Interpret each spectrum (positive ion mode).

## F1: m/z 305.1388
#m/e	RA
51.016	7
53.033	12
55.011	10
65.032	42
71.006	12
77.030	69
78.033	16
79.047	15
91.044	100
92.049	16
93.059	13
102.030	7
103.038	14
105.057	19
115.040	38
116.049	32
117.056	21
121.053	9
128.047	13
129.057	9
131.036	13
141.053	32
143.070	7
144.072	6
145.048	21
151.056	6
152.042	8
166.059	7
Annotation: Tentative composition C17H21O5+. A better scan would help confirm this. Some main peaks are unassigned, so the spectrum may be mixed. RT 1.9 min.

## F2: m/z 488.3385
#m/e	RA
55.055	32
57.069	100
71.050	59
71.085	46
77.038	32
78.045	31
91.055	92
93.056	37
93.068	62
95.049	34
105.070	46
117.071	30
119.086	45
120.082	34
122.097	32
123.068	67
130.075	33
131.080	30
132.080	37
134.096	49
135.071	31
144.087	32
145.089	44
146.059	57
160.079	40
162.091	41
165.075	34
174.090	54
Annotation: Candidate ion formulas, none certain: C26H50NO5S+ 0.51. The first would be C26H49NO5S as [M+H]+. Under C26H50NO5S+: main product ions: 174.090 C11H12NO+, 165.075 C6H13O5+, 162.091 C10H12NO+, 160.079 C7H14NOS+, 146.059 C9H8NO+, 134.096 C9H12N+, 132.080 C9H10N+, 122.097 C8H12N+, 120.082 C5H14NS+, 119.086 C9H11+, 117.071 C9H9+, 105.070 C8H9+, 95.049 C6H7O+, 93.068 C7H9+, 91.055 C7H7+, 77.038 C6H5+, 71.085 C5H11+, 71.050 C4H7O+, 57.069 C4H9+, 55.055 C4H7+. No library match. RT 2.9 min.

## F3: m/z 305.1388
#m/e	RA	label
51.022	28	C4H3+
53.039	47	C4H5+
55.018	18	C3H3O+
55.055	14	C4H7+
65.039	27	C5H5+
66.044	27
67.057	20
68.059	19
77.038	75	C6H5+
78.046	25
79.055	65	C6H7+
80.057	15
81.070	26	C6H9+
83.048	13	C5H7O+
91.053	100	C7H7+
103.033	17
103.051	15
105.035	14	C7H5O+
105.071	33	C8H9+
106.062	15
107.048	34	C7H7O+
115.054	54	C9H7+
116.060	43
127.080	18
128.057	22
137.017	17
142.075	15
161.060	34	C10H9O2+
Annotation: Ion C17H21O5+, likely [M+H]+ of C17H20O5; structure open. A better scan would help confirm this. RT 1.5 min.

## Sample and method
Organism: Antarctic bacteria
Acquired on: Agilent QTOF
Preparation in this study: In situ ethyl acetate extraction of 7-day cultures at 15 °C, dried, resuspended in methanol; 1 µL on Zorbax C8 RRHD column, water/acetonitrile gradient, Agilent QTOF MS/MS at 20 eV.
Run details: medium: ES
Project: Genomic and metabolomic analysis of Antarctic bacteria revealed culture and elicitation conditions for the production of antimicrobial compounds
Tags: Metabolome, Antarctic, Bacteria
